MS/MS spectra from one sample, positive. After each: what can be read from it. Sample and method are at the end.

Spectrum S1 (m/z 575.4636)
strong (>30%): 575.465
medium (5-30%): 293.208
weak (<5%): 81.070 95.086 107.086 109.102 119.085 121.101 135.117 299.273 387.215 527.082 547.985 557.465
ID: Tentative composition C34H64NaO5+. RT 20.8 min.
Peak formulas, by exact mass: 81.070: C6H9+; 95.086: C7H11+; 107.086: C8H11+; 109.102: C8H13+; 119.085: C9H11+; 121.101: C9H13+; 135.117: C10H15+; 293.208: C16H30NaO3+; 299.273: C22H35+; 575.465: C34H64NaO5+ precursor

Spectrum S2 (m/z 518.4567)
strong (>30%): 151.075 168.102 518.453
weak (<5%): 57.070 67.054 71.086 72.981 81.070 89.916 95.085 97.922 109.101 121.101 123.116 137.132 263.255 436.962 483.365
ID: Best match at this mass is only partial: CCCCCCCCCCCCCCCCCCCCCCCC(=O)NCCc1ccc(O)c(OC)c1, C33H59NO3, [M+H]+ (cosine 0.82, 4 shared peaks). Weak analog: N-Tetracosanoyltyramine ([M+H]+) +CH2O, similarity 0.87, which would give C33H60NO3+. Formula candidates: C33H60NO3+ (68% of fragment height). The first would be C33H59NO3 as [M+H]+. If C33H60NO3+: assigned ions: 168.102 C9H14NO2+, 151.075 C9H11O2+, 81.070 C6H9+. RT 21.2 min.

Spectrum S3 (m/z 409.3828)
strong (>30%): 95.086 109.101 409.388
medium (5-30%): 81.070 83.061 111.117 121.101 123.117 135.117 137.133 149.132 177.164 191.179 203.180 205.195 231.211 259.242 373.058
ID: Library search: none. Formula candidates: C30H49+ (78% of fragment height). If C30H49+: peaks explained: 259.242 C19H31+, 231.211 C17H27+, 205.195 C15H25+, 203.180 C15H23+, 191.179 C14H23+, 177.164 C13H21+, 149.132 C11H17+, 137.133 C10H17+, 135.117 C10H15+, 123.117 C9H15+, 121.101 C9H13+, 111.117 C8H15+, 109.101 C8H13+, 95.086 C7H11+, 81.070 C6H9+. RT 21.6 min.

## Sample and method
Organism or sample type: Solanum argenteum
Acquired on: Q Exactive Plus
Preparation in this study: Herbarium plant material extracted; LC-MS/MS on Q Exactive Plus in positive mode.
Material: herbarium plant specimen
Method: positive mode, Q Exactive Plus
Title: RFA Herbarium Solanum samples 2018
Tags: Solanum, Herbarium
